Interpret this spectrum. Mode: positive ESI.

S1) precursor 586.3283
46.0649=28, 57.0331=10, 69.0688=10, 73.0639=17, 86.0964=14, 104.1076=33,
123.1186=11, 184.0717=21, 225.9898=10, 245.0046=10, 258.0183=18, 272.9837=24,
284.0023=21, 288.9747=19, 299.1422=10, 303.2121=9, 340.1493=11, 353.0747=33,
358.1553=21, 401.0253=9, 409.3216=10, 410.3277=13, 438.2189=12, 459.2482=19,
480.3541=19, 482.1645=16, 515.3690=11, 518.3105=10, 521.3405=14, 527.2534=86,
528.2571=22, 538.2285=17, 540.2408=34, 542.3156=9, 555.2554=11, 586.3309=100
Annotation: Precursor loses C3H9N to 527.2534. Fragments with one fitting formula: 104.1076 C5H14NO+, 86.0964 C5H12N+, 69.0688 C5H9+, 57.0331 C3H5O+, 46.0649 C2H8N+. Elutes at 11.1 min.

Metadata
Sample origin: Homo sapiens
Instrument: 6545 Q-TOF LC/MS
This injection: dose: 5 uL injection; method: reversed-phase LC
Title: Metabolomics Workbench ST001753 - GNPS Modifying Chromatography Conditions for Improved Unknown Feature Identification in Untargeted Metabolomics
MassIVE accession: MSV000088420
